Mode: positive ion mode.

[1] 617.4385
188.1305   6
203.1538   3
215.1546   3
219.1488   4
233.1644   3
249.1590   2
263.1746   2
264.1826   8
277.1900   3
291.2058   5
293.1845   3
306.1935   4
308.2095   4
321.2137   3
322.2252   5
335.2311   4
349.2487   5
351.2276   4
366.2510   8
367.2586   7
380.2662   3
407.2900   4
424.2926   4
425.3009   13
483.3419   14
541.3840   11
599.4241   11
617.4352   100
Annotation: Tentative composition C30H63O12+. The selected precursor is its M+2 isotope peak. Elutes at 425 s.

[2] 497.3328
59.0488   26 C3H7O+
103.0750   14 C5H11O2+
117.0909   6 C6H13O2+
131.0698   100 C6H11O3+
305.2231   5
330.2166   7
363.2636   6
372.1370   12
455.3063   4
Annotation: Likely formula C24H48O10 ([M+H]+, ion C24H49O10+). Confidence 0.80. Elutes at 431 s.
Structure candidates for C24H48O10 [M+H]+, most likely first: CC(O)COC(C)COC(C)COC(C)COC(C)COC(C)COC(C)COC(C)C(=O)O (in silico) (0.18) | CC(O)COC(C)COC(C)COC(C)C(=O)OC(C)COC(C)COC(C)COC(C)CO (0.05) | CC(O)COC(C)COC(C)COC(C)COC(C)COC(C)COC(C)COCCC(=O)O (0.04) | none of these (0.73)

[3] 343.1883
55.0546   9 C4H7+
57.0702   24 C4H9+
83.0850   28 C6H11+
89.0592   12 C4H9O2+
98.9836   44 H4O4P+
99.0435   15 C5H7O2+
101.0955   36 C6H13O+
109.1008   16 C8H13+
124.9992   23 C2H6O4P+
127.1114   11 C8H15O+
143.0099   100 C2H8O5P+
145.1218   5 C8H17O2+
169.0255   5 C4H10O5P+
187.0361   14 C4H12O6P+
199.0724   29 C6H16O5P+
200.0764   5
243.0985   53 C8H20O6P+
244.1015   11
255.1698   18
257.1489   4
268.2081   13
285.1628   5
293.0795   5
306.2333   7
325.1016   10
325.2115   77
326.1772   6
326.2155   23
Annotation: Tentatively bis(2-butoxyethyl) 2-hydroxyethyl phosphate, CCCCOCCOP(=O)(OCCO)OCCOCCCC or a related isomer (C14H31O7P, [M+H]+). Class: Organic phosphoric acids and derivatives. Confidence 0.52. Elutes at 435 s.
Structure candidates for C14H31O7P [M+H]+, most likely first: bis(2-butoxyethyl) 2-hydroxyethyl phosphate, CCCCOCCOP(=O)(OCCO)OCCOCCCC (0.39) | CCCCOCCOCCOP(=O)(O)OCCOCCCC (in silico) (0.04) | none of these (0.57)

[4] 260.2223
70.0648   4 C4H8N+
88.0752   96 C4H10NO+
106.0858   100 C4H12NO2+
199.1689   70 C12H23O2+ loss of C2H7NO
200.1723   7
242.2111   4 C14H28NO2+ loss of H2O
260.2215   37 C14H30NO3+ precursor
Annotation: [M+H]+ of C14H29NO3, probably N,N-bis(2-hydroxyethyl)decanamide, CCCCCCCCCC(=O)N(CCO)CCO. Class: Fatty Acyls. Confidence 0.77. Elutes at 437 s.
Structure candidates for C14H29NO3 [M+H]+, most likely first: N,N-bis(2-hydroxyethyl)decanamide, CCCCCCCCCC(=O)N(CCO)CCO (0.77) | none of these (0.23)

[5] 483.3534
57.0338   5 C3H5O+
59.0494   41 C3H7O+
69.0695   10 C5H9+
73.0644   4 C4H9O+
81.0694   15 C6H9+
83.0850   8 C6H11+
85.0643   27 C5H9O+
87.0434   5 C4H7O2+
97.0641   8 C6H9O+
99.0799   100 C6H11O+
101.0590   5 C5H9O2+
113.0593   5 C6H9O2+
115.0748   15 C6H11O2+
117.0905   52 C6H13O2+
127.1114   8 C8H15O+
141.1271   5 C9H17O+
143.1060   22 C8H15O2+
155.1061   20 C9H15O2+
157.1217   43 C9H17O2+
158.1172   4
175.1325   15 C9H19O3+
215.1638   13 C12H23O3+
233.1738   5 C12H25O4+
Annotation: [M+H]+ of C24H50O9; probably PPG (8), CC(O)COC(C)COC(C)COC(C)COC(C)COC(C)COC(C)COC(C)CO or a near isomer. Class: Organooxygen compounds. Confidence 0.75. Elutes at 438 s.
Structure candidates for C24H50O9 [M+H]+, most likely first: PPG (8), CC(O)COC(C)COC(C)COC(C)COC(C)COC(C)COC(C)COC(C)CO (0.18) | none of these (0.82)

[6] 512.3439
59.0488   15 C3H7O+
103.0748   13 C5H11O2+
115.0750   8 C6H11O2+
117.0909   5 C6H13O2+
131.0698   100 C6H11O3+
156.0768   6
480.3026   8
Annotation: Tentative composition C24H50NO10+. Confidence 0.64. Elutes at 445 s.

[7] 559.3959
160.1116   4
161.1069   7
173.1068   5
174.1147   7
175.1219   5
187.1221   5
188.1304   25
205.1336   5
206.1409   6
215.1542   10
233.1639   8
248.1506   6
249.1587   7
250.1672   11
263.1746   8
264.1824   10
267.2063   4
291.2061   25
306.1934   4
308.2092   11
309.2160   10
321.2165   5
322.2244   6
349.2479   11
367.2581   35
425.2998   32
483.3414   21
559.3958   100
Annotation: Formula candidates: C29H55N2O8+, score 0.19. By mass alone: 173.1068 C11H13N2+, 161.1069 C10H13N2+, 160.1116 C11H14N+. Elutes at 447 s.

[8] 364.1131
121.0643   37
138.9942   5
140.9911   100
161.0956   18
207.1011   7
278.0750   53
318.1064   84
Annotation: Tentative composition C19H21ClNO4+. The selected precursor is its M+2 isotope peak. Elutes at 456 s.

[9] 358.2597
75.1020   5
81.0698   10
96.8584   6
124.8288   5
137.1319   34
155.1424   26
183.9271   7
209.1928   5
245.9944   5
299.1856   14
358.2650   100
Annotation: Precursor loses C3H9N to 299.1856. By mass alone: 155.1424 C10H19O+, 137.1319 C10H17+, 81.0698 C6H9+. Elutes at 457 s.

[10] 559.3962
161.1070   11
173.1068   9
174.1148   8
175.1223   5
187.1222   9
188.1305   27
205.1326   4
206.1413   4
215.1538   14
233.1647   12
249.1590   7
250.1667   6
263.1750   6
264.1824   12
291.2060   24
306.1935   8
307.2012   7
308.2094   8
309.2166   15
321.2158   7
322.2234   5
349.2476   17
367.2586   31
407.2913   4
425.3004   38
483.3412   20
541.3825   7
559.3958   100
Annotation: Formula candidates: C29H55N2O8+, score 0.84. If right, neutral C29H54N2O8, [M+H]+. Assuming C29H55N2O8+: fragments: 541.3825 C29H53N2O7+, 483.3412 C26H47N2O6+, 425.3004 C23H41N2O5+, 367.2586 C20H35N2O4+, 309.2166 C17H29N2O3+, 307.2012 C17H27N2O3+, 291.2060 C17H27N2O2+, 263.1750 C15H23N2O2+, 249.1590 C14H21N2O2+, 233.1647 C14H21N2O+, 215.1538 C14H19N2+, 205.1326 C12H17N2O+, 187.1222 C12H15N2+, 175.1223 C11H15N2+, 173.1068 C11H13N2+, 161.1070 C10H13N2+. Precursor loses H2O to 541.3825. Elutes at 461 s.

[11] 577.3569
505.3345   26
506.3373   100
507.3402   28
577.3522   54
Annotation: Ion formula C27H54NaO11+; adduct and structure open. This scan alone may not settle the call. Some main peaks are unassigned, so the spectrum may be mixed. Elutes at 465 s.

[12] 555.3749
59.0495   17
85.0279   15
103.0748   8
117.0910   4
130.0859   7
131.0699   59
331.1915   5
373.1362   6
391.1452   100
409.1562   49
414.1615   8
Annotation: Tentative composition C27H55O11+. This scan alone may not settle the call. Some main peaks are unassigned, so the spectrum may be mixed. Elutes at 468 s.

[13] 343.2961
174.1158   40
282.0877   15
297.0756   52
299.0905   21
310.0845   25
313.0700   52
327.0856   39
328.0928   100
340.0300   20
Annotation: Ion formula C19H39N2O3+; adduct and structure open. This scan alone may not settle the call. Elutes at 469 s.

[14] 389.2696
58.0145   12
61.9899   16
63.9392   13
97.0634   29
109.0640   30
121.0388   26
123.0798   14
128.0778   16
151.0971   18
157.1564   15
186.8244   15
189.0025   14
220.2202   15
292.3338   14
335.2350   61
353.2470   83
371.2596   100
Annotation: Likely formula C24H36O4 ([M+H]+, ion C24H37O4+). Elutes at 489 s.

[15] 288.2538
88.0752   75 C4H10NO+
106.0858   100 C4H12NO2+
207.0219   8
227.1996   63 C14H27O2+ loss of C2H7NO
231.0219   10
255.0215   9
264.0000   10
265.0060   14
266.0148   8
269.0009   7
273.0324   9
277.0070   13
279.0222   70
283.0179   9
Annotation: [M+H]+ of C16H33NO3; probably Lauryl diethanolamide, CCCCCCCCCCCC(=O)N(CCO)CCO or a near isomer. Class: Fatty Acyls. This scan alone may not settle the call. Confidence 0.87. Elutes at 510 s.
Structure candidates for C16H33NO3 [M+H]+, most likely first: Lauryl diethanolamide, CCCCCCCCCCCC(=O)N(CCO)CCO (0.39) | none of these (0.61)

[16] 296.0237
214.0417   13 C13H9ClN+ loss of CH3ClO2
214.2438   4
215.0490   100 C13H10ClN+•
250.0177   50 C13H10Cl2N+ loss of CH2O2
278.0102   4
Annotation: [M+H]+ of C14H11Cl2NO2, probably Diclofenac, O=C(O)Cc1ccccc1Nc1c(Cl)cccc1Cl. Class: Benzene and substituted derivatives. Confidence 0.79. Elutes at 513 s.
Structure candidates for C14H11Cl2NO2 [M+H]+, most likely first: Diclofenac, O=C(O)Cc1ccccc1Nc1c(Cl)cccc1Cl (0.79) | 2-[3-amino-2-(2,6-dichlorophenyl)phenyl]acetic acid, Nc1cccc(CC(=O)O)c1-c1c(Cl)cccc1Cl (0.05) | none of these (0.16)

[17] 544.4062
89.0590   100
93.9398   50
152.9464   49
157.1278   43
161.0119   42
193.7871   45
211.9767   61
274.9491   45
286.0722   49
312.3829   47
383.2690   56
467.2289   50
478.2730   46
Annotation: Ion formula C26H58NO10+; adduct and structure open. This scan alone may not settle the call. Elutes at 517 s.

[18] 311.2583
57.0330   3 C3H5O+
57.0694   3 C4H9+
67.0537   6 C5H7+
69.0693   13 C5H9+
71.0850   4 C5H11+
81.0692   16 C6H9+
83.0848   20 C6H11+
85.1005   3 C6H13+
93.0692   6 C7H9+
95.0848   19 C7H11+
97.0640   4 C6H9O+
97.1004   18 C7H13+
107.0848   7 C8H11+
109.1004   10 C8H13+
111.0797   5 C7H11O+
111.1161   6 C8H15+
121.1004   20 C9H13+
123.1161   7 C9H15+
125.0954   4 C8H13O+
135.1161   19 C10H15+
137.1317   6 C10H17+
139.1110   4 C9H15O+
149.1317   9 C11H17+
153.1264   3 C10H17O+
163.1472   4 C12H19+
219.2097   6 C16H27+ loss of C3H8O3
237.2201   7 C16H29O+ loss of C3H6O2
311.2567   100 C19H35O3+ precursor
Annotation: Likely formula C19H36O4 ([M+H-H2O]+, ion C19H35O3+). Class: Glycerolipids. Confidence 0.88. Elutes at 522 s.

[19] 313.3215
268.2631   100 C17H34NO+ loss of C2H7N
269.2663   18
313.3208   98 C19H41N2O+ precursor
Annotation: [M+H]+ of C19H40N2O; probably N-[3-(dimethylamino)propyl]tetradecanamide, CCCCCCCCCCCCCC(=O)NCCCN(C)C or a near isomer. Class: Fatty Acyls. Confidence 0.81. Elutes at 529 s.
Structure candidates for C19H40N2O [M+H]+, most likely first: N-[3-(dimethylamino)propyl]tetradecanamide, CCCCCCCCCCCCCC(=O)NCCCN(C)C (0.81) | none of these (0.19)

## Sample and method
Source given for the study: environmental samples
Mass spectrometer: LTQ Orbitrap Elite
Preparation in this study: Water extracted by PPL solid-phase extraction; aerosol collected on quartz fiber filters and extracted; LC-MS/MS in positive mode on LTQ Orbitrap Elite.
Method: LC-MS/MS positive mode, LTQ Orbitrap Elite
Material: seawater or river water
Extract: PPL solid-phase extraction
Site: Tijuana River
Latitude and longitude as deposited: 32.55 N, 117.08 W
Setting: river water (Tijuana River)
Data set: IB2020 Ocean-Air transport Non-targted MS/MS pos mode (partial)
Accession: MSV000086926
